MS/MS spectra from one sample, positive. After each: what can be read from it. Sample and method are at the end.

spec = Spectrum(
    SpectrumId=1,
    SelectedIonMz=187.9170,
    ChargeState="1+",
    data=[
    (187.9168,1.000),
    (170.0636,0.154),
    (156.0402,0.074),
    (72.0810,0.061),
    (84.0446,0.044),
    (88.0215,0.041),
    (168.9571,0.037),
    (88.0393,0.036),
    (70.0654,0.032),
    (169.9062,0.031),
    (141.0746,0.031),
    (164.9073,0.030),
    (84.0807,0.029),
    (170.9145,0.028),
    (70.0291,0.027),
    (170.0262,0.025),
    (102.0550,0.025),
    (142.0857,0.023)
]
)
Neutral losses: H2O to 169.9062. No confident formula. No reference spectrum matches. It comes off at 0.5 min.

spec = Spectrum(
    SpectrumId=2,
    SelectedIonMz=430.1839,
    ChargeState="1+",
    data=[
    (184.0736,1.000,"C5H15NO4P+"),
    (104.1071,0.633,"C5H14NO+"),
    (380.1480,0.183,"C15H27NO8P+ (loss of CH6O2)"),
    (86.0966,0.141,"C5H12N+"),
    (81.0339,0.061,"C5H5O+"),
    (136.0618,0.061),
    (60.0814,0.028),
    (359.2040,0.027),
    (132.9515,0.026)
]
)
Best ion formula, uncertain: C16H33NO10P+. This ion alone may not settle the call. Confidence 0.77. It comes off at 0.5 min.

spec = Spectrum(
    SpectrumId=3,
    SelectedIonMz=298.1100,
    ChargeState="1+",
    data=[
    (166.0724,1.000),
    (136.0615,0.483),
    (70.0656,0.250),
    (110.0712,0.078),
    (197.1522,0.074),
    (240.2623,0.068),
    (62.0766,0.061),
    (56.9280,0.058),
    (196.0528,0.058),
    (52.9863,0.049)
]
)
Fragments with one fitting formula: 166.0724 C6H8N5O+, 70.0656 C4H8N+. Commonly read as 70.0656 (proline immonium), though other structures fit. No confident formula. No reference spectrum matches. It comes off at 0.5 min.

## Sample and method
Source: Mus musculus
Mass spectrometer: Q Exactive
Run details: sex: female; material: kidney; extract: methanol-water (1:1); method: C18 reverse phase, positive ESI, Q Exactive
Project: ABX 3D Mouse Plates 17-21
